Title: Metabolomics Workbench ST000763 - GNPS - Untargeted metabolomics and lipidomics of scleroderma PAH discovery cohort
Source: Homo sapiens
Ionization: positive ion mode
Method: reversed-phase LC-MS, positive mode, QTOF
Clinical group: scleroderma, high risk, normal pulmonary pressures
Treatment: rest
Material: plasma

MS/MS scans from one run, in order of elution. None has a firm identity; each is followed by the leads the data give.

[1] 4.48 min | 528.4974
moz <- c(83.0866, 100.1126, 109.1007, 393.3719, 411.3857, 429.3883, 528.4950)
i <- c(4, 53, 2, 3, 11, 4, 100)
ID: Formula candidates: C32H66NO4+ 0.73. Assuming C32H66NO4+: main product ions: 411.3857 C26H51O3+, 83.0866 C6H11+.

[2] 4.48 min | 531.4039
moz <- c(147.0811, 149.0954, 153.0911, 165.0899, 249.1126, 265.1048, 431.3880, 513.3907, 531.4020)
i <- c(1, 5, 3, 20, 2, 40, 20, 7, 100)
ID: Composition C33H55O5+; not identified further. Another ion of the same compound would help confirm this.

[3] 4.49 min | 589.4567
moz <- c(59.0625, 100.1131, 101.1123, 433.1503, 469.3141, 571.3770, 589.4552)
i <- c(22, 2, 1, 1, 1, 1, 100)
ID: Composition C35H61N2O5+; not identified further. Another ion of the same compound would help confirm this.

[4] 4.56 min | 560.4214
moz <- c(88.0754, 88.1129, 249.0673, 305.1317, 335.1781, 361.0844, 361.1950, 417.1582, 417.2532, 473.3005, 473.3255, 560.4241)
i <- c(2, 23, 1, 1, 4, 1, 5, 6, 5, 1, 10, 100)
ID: By mass alone: 88.1129 C5H14N+, 88.0754 C4H10NO+.

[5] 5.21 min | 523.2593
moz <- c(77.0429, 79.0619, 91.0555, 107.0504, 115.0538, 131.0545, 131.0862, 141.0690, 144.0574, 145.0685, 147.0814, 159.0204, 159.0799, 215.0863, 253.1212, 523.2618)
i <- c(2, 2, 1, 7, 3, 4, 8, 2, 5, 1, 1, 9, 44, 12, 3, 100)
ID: By mass alone: 131.0862 C10H11+, 115.0538 C9H7+.

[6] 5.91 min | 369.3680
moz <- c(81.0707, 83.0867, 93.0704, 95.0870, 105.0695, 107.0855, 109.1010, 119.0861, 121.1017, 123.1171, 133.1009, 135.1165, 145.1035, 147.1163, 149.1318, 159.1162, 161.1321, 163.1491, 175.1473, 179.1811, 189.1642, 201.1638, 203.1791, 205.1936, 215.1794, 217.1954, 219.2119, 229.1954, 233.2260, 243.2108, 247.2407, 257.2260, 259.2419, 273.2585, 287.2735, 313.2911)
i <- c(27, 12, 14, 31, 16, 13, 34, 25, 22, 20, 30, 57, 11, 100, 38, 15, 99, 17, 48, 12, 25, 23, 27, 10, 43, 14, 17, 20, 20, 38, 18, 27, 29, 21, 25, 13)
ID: By mass alone: 163.1491 C12H19+, 161.1321 C12H17+, 159.1162 C12H15+, 149.1318 C11H17+, 147.1163 C11H15+, 135.1165 C10H15+, 133.1009 C10H13+, 123.1171 C9H15+, 121.1017 C9H13+, 119.0861 C9H11+, 109.1010 C8H13+, 107.0855 C8H11+, 105.0695 C8H9+, 93.0704 C7H9+, 81.0707 C6H9+.

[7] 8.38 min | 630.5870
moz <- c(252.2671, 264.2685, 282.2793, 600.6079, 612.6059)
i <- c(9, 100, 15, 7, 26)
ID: Best ion formula, uncertain: C38H78NO5+. What was isolated is the M+2 isotope of that ion. (p = 0.66)

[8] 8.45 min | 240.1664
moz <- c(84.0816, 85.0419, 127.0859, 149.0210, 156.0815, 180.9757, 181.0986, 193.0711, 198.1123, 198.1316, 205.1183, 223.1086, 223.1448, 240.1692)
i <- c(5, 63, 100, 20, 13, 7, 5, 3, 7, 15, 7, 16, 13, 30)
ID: Not annotated.

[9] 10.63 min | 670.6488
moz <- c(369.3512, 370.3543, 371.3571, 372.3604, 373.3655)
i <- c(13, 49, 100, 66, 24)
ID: Best ion formula, uncertain: C45H84NO2+.

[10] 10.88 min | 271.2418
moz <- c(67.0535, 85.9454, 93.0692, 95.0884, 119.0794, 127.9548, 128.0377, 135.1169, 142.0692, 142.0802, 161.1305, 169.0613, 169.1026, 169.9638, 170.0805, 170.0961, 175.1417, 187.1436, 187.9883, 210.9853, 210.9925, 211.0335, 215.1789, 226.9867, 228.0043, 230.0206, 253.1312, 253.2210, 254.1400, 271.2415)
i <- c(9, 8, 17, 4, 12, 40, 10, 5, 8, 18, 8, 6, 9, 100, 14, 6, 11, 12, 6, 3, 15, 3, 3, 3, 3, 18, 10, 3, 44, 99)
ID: By mass alone: 93.0692 C7H9+, 67.0535 C5H7+.

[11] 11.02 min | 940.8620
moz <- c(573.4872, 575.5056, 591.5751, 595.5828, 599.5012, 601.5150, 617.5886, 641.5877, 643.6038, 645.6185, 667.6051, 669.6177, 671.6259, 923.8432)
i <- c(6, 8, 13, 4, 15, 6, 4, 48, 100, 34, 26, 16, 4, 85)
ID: Likely formula C61H110O5 ([M+NH4]+, ion C61H114NO5+). (p = 0.82).
Annotated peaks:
923.8432: C61H111O5+ (NH3 lost)
669.6177: C45H81O3+
667.6051: C45H79O3+
645.6185: C43H81O3+
643.6038: C43H79O3+
641.5877: C43H77O3+
617.5886: C41H77O3+
599.5012: C39H67O4+
595.5828: C42H75O+
575.5056: C37H67O4+
573.4872: C37H65O4+

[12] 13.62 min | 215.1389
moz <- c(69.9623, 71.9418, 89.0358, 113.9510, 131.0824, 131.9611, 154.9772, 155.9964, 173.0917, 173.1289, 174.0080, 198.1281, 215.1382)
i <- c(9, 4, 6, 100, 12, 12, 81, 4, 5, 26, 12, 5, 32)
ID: Best ion formula, uncertain: C10H19N2O3+. Another ion of the same compound would help confirm this. Much of the strong signal is not assigned to this ion.

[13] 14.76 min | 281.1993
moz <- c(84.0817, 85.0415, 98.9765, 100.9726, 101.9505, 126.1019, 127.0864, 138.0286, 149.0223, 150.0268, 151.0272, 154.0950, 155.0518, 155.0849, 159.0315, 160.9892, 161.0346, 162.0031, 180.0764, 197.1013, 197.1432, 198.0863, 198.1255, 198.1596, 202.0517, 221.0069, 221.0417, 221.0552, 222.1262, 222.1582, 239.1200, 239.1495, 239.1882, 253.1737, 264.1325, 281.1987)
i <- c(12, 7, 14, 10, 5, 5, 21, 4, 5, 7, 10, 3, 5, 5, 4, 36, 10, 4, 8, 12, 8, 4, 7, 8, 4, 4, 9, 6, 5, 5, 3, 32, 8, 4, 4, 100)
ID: Mass differences fit C2H2O to 239.1882, C3H9N to 222.1262. By mass alone: 155.0849 C12H11+, 84.0817 C5H10N+. Commonly read as 84.0817 (lysine or pipecolate immonium), though other structures fit.
